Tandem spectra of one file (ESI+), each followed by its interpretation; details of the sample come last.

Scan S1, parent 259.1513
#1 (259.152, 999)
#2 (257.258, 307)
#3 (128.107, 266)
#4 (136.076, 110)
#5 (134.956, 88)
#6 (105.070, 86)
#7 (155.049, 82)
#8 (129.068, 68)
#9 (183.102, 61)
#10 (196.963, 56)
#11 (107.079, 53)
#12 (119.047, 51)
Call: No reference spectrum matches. No confident formula. Low-mass fragments fit 128.107 C7H14NO+, 105.070 C8H9+. RT 171 s.

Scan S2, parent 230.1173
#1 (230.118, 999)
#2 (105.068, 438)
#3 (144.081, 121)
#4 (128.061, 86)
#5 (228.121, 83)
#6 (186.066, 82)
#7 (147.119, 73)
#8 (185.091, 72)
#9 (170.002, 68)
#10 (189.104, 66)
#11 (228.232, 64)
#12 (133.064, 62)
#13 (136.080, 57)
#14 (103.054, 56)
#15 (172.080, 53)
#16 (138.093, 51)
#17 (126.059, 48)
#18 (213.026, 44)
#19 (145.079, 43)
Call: Likely formula C14H15NO2 ([M+H]+, ion C14H16NO2+). RT 173 s.

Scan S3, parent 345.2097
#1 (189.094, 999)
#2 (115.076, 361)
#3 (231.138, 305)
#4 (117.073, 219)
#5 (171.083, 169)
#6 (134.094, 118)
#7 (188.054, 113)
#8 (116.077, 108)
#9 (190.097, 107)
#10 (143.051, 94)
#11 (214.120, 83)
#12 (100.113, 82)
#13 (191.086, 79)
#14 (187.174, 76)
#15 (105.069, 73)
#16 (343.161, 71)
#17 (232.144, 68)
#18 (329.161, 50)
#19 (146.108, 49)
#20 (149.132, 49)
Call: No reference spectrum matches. Candidate ion formulas, none certain: C18H33O4S+, score 0.19. Low-mass fragments fit 115.076 C6H11O2+. RT 198 s.

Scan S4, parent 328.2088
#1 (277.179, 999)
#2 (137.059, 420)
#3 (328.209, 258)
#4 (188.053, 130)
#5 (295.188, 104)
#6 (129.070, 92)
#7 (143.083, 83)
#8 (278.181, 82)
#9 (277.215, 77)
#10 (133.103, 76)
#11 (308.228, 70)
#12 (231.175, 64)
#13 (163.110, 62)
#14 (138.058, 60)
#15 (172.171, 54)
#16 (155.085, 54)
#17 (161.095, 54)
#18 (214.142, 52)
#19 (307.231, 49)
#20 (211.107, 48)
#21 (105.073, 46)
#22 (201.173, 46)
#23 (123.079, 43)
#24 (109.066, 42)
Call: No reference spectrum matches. No confident formula. Low-mass fragments fit 155.085 C12H11+, 129.070 C10H9+. RT 203 s.

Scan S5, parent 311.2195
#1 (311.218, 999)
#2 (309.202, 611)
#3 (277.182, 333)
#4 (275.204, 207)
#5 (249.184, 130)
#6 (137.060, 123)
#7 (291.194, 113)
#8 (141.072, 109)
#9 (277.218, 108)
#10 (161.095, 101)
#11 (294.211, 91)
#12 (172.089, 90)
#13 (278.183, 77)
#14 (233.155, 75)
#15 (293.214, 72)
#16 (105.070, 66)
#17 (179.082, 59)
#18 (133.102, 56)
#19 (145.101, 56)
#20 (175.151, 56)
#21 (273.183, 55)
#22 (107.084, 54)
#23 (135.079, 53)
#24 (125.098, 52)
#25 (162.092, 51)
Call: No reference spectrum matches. No confident formula. Low-mass fragments fit 105.070 C8H9+. RT 211 s.

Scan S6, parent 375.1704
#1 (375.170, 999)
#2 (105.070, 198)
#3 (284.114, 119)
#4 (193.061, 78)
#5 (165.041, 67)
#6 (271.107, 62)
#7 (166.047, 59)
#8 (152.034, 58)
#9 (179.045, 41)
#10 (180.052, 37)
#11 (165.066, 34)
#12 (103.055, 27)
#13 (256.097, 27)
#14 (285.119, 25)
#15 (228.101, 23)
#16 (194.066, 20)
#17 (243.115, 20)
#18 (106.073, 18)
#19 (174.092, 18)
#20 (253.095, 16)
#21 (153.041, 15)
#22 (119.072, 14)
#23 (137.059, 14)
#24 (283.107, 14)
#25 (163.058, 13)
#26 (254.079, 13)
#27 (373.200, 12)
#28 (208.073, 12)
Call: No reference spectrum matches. No confident formula. Low-mass fragments fit 105.070 C8H9+, 103.055 C8H7+. RT 216 s.

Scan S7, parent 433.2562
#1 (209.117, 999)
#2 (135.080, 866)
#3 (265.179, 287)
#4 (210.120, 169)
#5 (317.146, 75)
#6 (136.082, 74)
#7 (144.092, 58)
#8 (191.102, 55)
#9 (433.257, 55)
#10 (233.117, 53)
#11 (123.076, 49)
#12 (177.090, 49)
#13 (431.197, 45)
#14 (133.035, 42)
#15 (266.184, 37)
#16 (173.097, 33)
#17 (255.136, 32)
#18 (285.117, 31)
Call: Tentatively CCCCOCC(O)COc1ccc(C(C)(C)c2ccc(OCC(O)CO)cc2)cc1 (C25H36O6, [M+H]+). RT 224 s.
Possible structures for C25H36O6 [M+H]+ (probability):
CCCCOCC(O)COc1ccc(C(C)(C)c2ccc(OCC(O)CO)cc2)cc1: 0.51
CC(C)COCC(O)COc1ccc(C(C)(C)c2ccc(OCC(O)CO)cc2)cc1 (in silico): 0.03
not listed: 0.46
Fragment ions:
m/z 433.257 C25H37O6+ (precursor)
m/z 265.179 C16H25O3+
m/z 233.117 C14H17O3+
m/z 209.117 C12H17O3+
m/z 177.090 C11H13O2+
m/z 135.080 C9H11O+

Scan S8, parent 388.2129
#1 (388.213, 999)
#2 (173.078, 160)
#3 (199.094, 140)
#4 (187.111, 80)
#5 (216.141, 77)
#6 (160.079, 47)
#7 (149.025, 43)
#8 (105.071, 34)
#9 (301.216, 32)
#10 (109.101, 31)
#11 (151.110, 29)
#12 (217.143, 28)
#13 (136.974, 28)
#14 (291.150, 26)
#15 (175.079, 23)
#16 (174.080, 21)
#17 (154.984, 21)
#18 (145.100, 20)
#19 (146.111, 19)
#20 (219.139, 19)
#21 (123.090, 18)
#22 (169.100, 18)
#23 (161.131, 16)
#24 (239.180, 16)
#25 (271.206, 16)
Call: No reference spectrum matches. No confident formula. Low-mass fragments fit 109.101 C8H13+, 105.071 C8H9+. RT 236 s.

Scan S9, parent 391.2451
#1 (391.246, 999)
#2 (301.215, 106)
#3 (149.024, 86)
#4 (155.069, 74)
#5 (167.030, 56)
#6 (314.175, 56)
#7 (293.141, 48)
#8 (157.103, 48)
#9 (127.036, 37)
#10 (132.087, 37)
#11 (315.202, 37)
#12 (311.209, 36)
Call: Tentative composition C21H36NaO5+. RT 298 s.

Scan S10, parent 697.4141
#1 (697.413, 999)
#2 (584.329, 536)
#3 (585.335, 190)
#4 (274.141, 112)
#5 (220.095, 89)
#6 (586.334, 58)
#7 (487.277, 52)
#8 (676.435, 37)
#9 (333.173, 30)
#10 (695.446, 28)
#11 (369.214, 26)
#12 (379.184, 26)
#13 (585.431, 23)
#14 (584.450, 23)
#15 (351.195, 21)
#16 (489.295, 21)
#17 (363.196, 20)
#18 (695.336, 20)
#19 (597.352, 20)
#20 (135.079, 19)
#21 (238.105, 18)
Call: Tentative composition C36H58N4NaO8+. RT 314 s.
Possible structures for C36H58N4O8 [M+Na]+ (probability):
Veraguamide H, C#CCCCC1OC(=O)C(C(C)C)N(C)C(=O)C2CCCN2C(=O)C(C(C)C)OC(=O)C(C(C)C)N(C)C(=O)C(C(C)C)NC(=O)C1C: 0.34
C#CCCCC1OC(=O)C(C(C)C)N(C)C(=O)C2CCCN2C(=O)C(C(C)CC)OC(=O)C(C(C)C)NC(=O)C(C(C)C)NC(=O)C1C (in silico): 0.04
not listed: 0.62
Fragment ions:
m/z 697.413 C36H58N4NaO8+ (precursor)
m/z 333.173 C11H26N4NaO6+
m/z 220.095 C10H15NNaO3+

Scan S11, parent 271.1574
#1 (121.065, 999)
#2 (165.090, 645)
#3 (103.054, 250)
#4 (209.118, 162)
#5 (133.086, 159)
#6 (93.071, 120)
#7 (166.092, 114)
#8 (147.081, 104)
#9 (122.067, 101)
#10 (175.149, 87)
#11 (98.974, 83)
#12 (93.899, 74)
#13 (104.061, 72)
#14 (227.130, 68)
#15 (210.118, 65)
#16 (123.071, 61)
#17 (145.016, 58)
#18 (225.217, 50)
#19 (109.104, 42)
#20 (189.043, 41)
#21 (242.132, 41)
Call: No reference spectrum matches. No confident formula. Low-mass fragments fit 121.065 C8H9O+, 93.071 C7H9+. RT 332 s.

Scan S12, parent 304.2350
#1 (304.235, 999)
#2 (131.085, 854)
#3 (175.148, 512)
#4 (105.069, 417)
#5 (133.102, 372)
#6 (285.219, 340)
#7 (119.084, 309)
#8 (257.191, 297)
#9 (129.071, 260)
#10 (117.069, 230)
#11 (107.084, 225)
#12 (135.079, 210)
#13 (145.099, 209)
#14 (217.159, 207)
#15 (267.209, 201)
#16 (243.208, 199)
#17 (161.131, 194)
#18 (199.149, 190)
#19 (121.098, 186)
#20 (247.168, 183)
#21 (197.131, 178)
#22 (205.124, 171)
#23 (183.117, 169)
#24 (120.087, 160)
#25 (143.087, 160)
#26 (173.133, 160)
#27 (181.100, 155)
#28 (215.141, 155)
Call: Tentative composition C20H31O2+. What was isolated is the M+1 isotope of that ion. RT 362 s.

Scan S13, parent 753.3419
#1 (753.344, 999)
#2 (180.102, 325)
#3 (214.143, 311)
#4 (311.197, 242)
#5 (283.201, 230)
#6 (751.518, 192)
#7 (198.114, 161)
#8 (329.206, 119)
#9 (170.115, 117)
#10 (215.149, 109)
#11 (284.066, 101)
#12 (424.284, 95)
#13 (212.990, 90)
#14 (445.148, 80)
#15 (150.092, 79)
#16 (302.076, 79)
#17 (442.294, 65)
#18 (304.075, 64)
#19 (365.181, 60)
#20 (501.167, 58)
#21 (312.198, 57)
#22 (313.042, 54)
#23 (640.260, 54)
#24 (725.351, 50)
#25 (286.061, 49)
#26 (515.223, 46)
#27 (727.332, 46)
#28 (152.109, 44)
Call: Tentative composition C36H58BrN4O8+. RT 376 s.
Possible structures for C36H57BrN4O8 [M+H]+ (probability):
Veraguamide B, CC(C)C1N=C(O)C(C)C(CCCC#CBr)OC(=O)C(C(C)C)N(C)C(=O)C2CCCN2C(=O)C(C(C)C)OC(=O)C(C(C)C)N(C)C1=O: 0.31
not listed: 0.69
Fragment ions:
m/z 725.351 C35H58BrN4O7+
m/z 445.148 C23H30BrN2O2+
m/z 424.284 C27H38NO3+
m/z 329.206 C16H29N2O5+
m/z 311.197 C16H27N2O4+
m/z 283.201 C15H27N2O3+
m/z 214.143 C11H20NO3+
m/z 198.114 C10H16NO3+
m/z 180.102 C10H14NO2+
m/z 150.092 C9H12NO+

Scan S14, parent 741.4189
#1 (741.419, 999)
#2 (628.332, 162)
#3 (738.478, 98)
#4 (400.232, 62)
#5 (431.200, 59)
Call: Likely formula C38H62N4O8 ([M+K]+, ion C38H62KN4O8+). Another ion of the same compound would help confirm this. RT 384 s.
Fragment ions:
m/z 741.419 C38H62KN4O8+ (precursor)
m/z 628.332 C32H51KN3O7+
m/z 431.200 C26H32KO3+
m/z 400.232 C20H34NO7+

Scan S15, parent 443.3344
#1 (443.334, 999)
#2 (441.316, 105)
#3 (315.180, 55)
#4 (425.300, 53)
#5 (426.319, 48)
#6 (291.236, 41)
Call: Ion formula C23H48NaO6+; adduct and structure open. Another ion of the same compound would help confirm this. RT 388 s.

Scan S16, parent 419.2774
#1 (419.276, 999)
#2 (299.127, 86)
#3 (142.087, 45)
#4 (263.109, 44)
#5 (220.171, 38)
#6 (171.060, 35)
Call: Tentative composition C23H40NaO5+. This scan alone may not settle the call. RT 391 s.

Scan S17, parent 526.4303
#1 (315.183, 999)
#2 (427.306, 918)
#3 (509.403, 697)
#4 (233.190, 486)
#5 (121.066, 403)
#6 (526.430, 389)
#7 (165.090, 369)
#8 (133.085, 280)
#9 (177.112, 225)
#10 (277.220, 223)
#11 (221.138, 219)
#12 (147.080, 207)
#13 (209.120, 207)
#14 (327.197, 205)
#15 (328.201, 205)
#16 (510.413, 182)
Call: Tentative composition C27H60NO8+. This scan alone may not settle the call. RT 398 s.

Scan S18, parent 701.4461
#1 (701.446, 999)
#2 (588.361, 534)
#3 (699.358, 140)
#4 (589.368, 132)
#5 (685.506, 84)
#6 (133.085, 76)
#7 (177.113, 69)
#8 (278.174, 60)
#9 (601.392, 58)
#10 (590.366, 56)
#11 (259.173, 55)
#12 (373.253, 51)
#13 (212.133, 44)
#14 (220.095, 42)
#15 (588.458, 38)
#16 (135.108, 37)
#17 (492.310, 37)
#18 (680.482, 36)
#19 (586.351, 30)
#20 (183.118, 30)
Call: Tentative composition C36H62N4NaO8+. This scan alone may not settle the call. RT 407 s.
Possible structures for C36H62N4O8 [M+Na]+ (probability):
Veraguamide J, CCCCCC1OC(=O)C(C(C)C)N(C)C(=O)C2CCCN2C(=O)C(C(C)C)OC(=O)C(C(C)C)N(C)C(=O)C(C(C)C)NC(=O)C1C: 0.29
CCCCCC1OC(=O)C(C(C)C)NC(=O)C2CCCN2C(=O)C(C(C)CC)OC(=O)C(C(C)C)N(C)C(=O)C(C(C)C)NC(=O)C1C (in silico): 0.03
not listed: 0.68
Fragment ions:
m/z 701.446 C36H62N4NaO8+ (precursor)
m/z 259.173 C9H24N4NaO3+
m/z 220.095 C10H15NNaO3+

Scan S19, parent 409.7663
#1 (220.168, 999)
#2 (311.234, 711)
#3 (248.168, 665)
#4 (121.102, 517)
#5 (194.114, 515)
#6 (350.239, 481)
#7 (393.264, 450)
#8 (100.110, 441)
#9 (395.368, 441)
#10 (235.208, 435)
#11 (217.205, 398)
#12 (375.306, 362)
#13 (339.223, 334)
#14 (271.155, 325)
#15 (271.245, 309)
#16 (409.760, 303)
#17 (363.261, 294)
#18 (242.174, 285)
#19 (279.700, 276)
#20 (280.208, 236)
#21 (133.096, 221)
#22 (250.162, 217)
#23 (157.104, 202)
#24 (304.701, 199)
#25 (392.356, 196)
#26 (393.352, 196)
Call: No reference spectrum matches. No confident formula. Low-mass fragments fit 133.096 C5H13N2O2+, 121.102 C9H13+. RT 422 s.

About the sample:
Sample origin: Cyanobacteria
Instrument: maXis
Study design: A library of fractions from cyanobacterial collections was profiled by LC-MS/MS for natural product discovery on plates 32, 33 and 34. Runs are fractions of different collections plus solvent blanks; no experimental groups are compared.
Study: Cyanobacteria Plate 32 33 34
Repository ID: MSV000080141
